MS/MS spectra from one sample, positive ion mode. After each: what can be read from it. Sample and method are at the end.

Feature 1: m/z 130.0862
m/z: 130.0858 Int.: 100 = precursor; m/z: 84.0805 Int.: 31 = C5H10N+ (CH2O2 lost); m/z: 86.0951 Int.: 11 = C5H12N+ (CO2 lost); m/z: 84.0430 Int.: 11 = C4H6NO+ (C2H6O lost); m/z: 89.9399 Int.: 6
m/z: 83.0132 Int.: 6; m/z: 111.0048 Int.: 6; m/z: 119.0148 Int.: 5; m/z: 85.0844 Int.: 4
Call: Ion C6H12NO2+, likely [M+H]+ of C6H11NO2; structure open. (p = 0.90). It comes off at 0.3 min.
Possible structures for C6H11NO2 [M+H]+ (probability): Pipecolic acid, O=C(O)C1CCCCN1, p=0.19; N-Methyl-L-proline, CN1CCCC1C(=O)O, p=0.05; cycloleucine, NC1(C(=O)O)CCCC1, p=0.03; something else, p=0.73

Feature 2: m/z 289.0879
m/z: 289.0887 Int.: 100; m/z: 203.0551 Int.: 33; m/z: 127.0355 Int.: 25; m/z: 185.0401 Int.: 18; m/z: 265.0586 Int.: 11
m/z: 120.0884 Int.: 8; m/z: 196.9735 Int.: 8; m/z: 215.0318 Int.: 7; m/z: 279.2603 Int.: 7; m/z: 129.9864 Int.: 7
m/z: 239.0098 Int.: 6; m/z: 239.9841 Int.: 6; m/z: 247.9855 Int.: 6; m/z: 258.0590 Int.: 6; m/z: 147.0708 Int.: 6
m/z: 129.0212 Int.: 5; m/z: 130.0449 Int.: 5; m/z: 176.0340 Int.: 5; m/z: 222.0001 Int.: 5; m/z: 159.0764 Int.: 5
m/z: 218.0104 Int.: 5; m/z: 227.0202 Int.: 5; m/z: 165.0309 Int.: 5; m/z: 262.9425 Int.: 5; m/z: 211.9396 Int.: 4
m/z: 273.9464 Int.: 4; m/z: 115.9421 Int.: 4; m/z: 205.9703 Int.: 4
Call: Ion formula probably C10H18NaO8+. A better scan would help confirm this. It comes off at 0.6 min.

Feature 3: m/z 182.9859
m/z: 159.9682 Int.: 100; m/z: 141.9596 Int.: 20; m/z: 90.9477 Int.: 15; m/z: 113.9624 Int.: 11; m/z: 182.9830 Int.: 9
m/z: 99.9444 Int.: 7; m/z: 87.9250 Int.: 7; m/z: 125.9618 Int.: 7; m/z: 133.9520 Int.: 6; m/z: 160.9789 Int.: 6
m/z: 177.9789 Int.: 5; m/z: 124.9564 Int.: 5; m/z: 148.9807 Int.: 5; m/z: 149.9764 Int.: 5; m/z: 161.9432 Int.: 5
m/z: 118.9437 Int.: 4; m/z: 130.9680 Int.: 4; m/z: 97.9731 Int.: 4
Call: Reads as inorganic or metal-containing ion. (p = 0.80). It comes off at 1.0 min.

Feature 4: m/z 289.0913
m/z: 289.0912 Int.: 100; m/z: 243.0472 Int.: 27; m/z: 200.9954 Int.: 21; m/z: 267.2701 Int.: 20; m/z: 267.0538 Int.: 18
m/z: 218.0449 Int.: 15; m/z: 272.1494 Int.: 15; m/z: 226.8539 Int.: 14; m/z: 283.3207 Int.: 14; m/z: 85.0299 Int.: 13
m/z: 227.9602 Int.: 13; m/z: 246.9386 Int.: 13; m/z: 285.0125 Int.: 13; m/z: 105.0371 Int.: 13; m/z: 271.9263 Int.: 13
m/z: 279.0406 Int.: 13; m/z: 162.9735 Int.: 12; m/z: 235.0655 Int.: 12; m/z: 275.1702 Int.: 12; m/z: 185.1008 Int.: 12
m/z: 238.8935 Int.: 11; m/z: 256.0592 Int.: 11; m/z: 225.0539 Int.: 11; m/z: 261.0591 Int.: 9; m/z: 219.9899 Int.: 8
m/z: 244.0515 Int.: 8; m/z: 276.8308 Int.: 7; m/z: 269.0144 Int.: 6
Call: Losses from the precursor: C2H4 to 261.0591, C2H6O to 243.0472. Formula: undetermined. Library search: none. It comes off at 1.0 min.

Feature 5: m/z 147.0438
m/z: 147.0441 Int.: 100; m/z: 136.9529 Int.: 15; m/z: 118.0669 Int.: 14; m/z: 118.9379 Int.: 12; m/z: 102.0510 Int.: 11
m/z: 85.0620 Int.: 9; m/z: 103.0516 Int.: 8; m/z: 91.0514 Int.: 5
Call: Ion formula probably C9H7O2+. It comes off at 1.3 min.

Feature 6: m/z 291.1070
m/z: 127.0389 Int.: 100 = C6H7O3+; m/z: 231.0571 Int.: 30; m/z: 109.0283 Int.: 16 = C6H5O2+; m/z: 129.0179 Int.: 12 = C5H5O4+; m/z: 85.0298 Int.: 11
m/z: 99.0448 Int.: 10 = C5H7O2+; m/z: 81.0344 Int.: 10 = C5H5O+; m/z: 289.0890 Int.: 7; m/z: 105.0141 Int.: 7; m/z: 211.0113 Int.: 7
m/z: 213.0409 Int.: 5; m/z: 117.0136 Int.: 4; m/z: 91.0524 Int.: 4; m/z: 159.0000 Int.: 3; m/z: 232.0511 Int.: 3
m/z: 286.8395 Int.: 3
Call: The ion is C12H19O8+. Likely class: Organooxygen compounds. A better scan would help confirm this. (p = 0.98). It comes off at 1.3 min.
Possible structures for C12H20O9 [M+H-H2O]+ (probability): CC(C)OC1OC(COC(=O)CC(=O)O)C(O)C(O)C1O (in silico), p=0.16; something else, p=0.84

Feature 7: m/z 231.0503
m/z: 127.0393 Int.: 100 = C6H7O3+; m/z: 97.0283 Int.: 19 = C5H5O2+; m/z: 231.0537 Int.: 15; m/z: 128.0405 Int.: 11; m/z: 85.0301 Int.: 9
m/z: 87.0065 Int.: 9 = C3H3O3+; m/z: 229.0706 Int.: 9; m/z: 213.0398 Int.: 9 = C9H9O6+ (H2O lost); m/z: 162.0230 Int.: 9; m/z: 158.0338 Int.: 8
m/z: 86.9902 Int.: 8; m/z: 214.9513 Int.: 7; m/z: 103.0572 Int.: 7; m/z: 123.0268 Int.: 7; m/z: 181.0324 Int.: 7 = C5H9O7+ (C4H2 lost)
m/z: 109.0278 Int.: 7 = C6H5O2+; m/z: 155.0413 Int.: 7; m/z: 190.0697 Int.: 7; m/z: 207.1218 Int.: 7; m/z: 99.0460 Int.: 7
m/z: 106.0377 Int.: 7; m/z: 163.0197 Int.: 6; m/z: 192.0545 Int.: 6; m/z: 81.0348 Int.: 6; m/z: 86.0304 Int.: 6
m/z: 171.9919 Int.: 6; m/z: 174.9601 Int.: 6; m/z: 211.0129 Int.: 6
Call: Ion formula probably C9H11O7+. Possibly formed in the source. (p = 0.80). It comes off at 1.4 min.

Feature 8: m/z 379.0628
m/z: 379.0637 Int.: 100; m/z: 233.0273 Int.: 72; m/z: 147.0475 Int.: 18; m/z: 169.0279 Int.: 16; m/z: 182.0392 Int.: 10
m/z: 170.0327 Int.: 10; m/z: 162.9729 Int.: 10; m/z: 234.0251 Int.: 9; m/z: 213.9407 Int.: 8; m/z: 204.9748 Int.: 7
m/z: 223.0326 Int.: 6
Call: Tentatively Coumaroyl + C6H9O8, O=C(C=Cc1ccc(O)cc1)OC(C(=O)O)C(O)C(O)C(O)C(=O)O or a related isomer (C15H16O10, [M+Na]+). A better scan would help confirm this. (p = 0.53). It comes off at 1.4 min.
Possible structures for C15H16O10 [M+Na]+ (probability): Coumaroyl + C6H9O8, O=C(C=Cc1ccc(O)cc1)OC(C(=O)O)C(O)C(O)C(O)C(=O)O, p=0.25; something else, p=0.75

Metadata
Species: Citrus medica
Instrument: maXis 4G
Sample: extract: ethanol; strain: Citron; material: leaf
Data set: UCR citrus Valencia Citron 2D leaf mapping full sample set
MassIVE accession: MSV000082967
